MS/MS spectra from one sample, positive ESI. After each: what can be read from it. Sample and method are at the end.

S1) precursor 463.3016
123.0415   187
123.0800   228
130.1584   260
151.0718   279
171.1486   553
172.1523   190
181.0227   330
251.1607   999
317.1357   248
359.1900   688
Fragments with one fitting formula: 130.1584 C8H20N+. tR 5.2 min.

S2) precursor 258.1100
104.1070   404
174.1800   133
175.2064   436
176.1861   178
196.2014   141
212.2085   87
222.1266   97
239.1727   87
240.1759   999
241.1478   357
Best ion formula, uncertain: C8H21NO6P+. This scan alone may not settle the call. Some main peaks are unassigned, so the spectrum may be mixed. tR 2.7 min.

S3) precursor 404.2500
251.1609   329 "C13H21N3O2+•"
252.1640   61
292.2013   236 "C16H26N3O2+"
302.1855   130 "C17H24N3O2+"
320.1616   43 "C16H22N3O4+ (C6H12 lost)"
320.1959   77 "C17H26N3O3+ (C5H8O lost)"
333.2388   117 "C19H31N3O2+•"
334.2415   42
376.2585   999 "C21H34N3O3+ (CO lost)"
404.2482   184
Best ion formula, uncertain: C22H34N3O4+. tR 9.7 min.

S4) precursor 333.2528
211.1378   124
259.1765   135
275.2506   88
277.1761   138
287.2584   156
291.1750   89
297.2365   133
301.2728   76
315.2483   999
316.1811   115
Best ion formula, uncertain: C20H33N2O2+. Some main peaks are unassigned, so the spectrum may be mixed. tR 10.8 min.

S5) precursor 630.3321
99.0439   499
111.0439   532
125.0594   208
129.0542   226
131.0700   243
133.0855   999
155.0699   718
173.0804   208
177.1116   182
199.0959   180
Candidate ion formulas, none certain: C27H52NO15+ (100% of fragment height). tR 4.3 min.

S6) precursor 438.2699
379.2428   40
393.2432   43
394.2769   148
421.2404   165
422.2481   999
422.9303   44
Candidate ion formulas, none certain: C20H40NO9+ (55% of fragment height). tR 10.9 min.

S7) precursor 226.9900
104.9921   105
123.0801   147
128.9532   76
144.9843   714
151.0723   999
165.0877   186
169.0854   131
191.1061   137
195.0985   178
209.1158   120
Likely inorganic or metal-containing ion. This scan alone may not settle the call. tR 3.3 min.

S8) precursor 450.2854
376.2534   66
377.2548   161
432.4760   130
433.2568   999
Candidate ion formulas, none certain: C25H40NO6+ (59% of fragment height). tR 9.4 min.

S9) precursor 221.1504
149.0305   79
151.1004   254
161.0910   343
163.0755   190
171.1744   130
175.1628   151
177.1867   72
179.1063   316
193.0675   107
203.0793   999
Fragments with one fitting formula: 161.0910 C6H13N2O3+. tR 4.8 min.

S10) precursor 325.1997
95.0853   906 "C7H11+"
109.1010   999 "C8H13+"
119.0489   939 "C8H7O+"
121.1008   584 "C9H13+"
123.0802   764 "C8H11O+"
123.1165   797 "C9H15+"
137.0957   718 "C9H13O+"
149.0592   745 "C9H9O2+"
259.1659   896
295.1429   530
Best ion formula, uncertain: C18H29O5+. This spectrum alone may not be enough to confirm it. tR 9.4 min.

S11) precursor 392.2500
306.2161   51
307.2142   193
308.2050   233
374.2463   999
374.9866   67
Best ion formula, uncertain: C21H34N3O4+. This scan alone may not settle the call. tR 11.6 min.

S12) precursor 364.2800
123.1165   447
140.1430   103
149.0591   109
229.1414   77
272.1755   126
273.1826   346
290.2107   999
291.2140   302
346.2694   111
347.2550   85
Losses from the precursor: H2O to 346.2694. Fragments with one fitting formula: 140.1430 C9H18N+, 123.1165 C9H15+. tR 11.5 min.

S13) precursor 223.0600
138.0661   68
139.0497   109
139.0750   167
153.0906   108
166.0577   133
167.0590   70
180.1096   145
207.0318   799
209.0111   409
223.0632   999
Likely siloxane background ion. tR 12.0 min.

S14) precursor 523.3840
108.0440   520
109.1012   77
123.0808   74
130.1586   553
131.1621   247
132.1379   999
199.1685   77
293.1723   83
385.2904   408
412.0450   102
Fragments with one fitting formula: 132.1379 C7H18NO+, 130.1586 C8H20N+, 123.0808 C8H11O+, 109.1012 C8H13+. tR 10.0 min.

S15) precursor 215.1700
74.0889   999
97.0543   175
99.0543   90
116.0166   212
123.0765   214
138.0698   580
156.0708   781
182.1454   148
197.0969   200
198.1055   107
Not annotated. tR 3.8 min.

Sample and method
Organism or sample type: Homo sapiens
Acquired on: LTQ Orbitrap Velos
Preparation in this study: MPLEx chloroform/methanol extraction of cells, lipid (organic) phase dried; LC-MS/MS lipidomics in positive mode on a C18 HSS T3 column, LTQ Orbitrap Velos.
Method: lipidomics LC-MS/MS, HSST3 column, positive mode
Treatment: mock infection (control)
Time: 0 h
Material: primary lung fibroblasts
Project: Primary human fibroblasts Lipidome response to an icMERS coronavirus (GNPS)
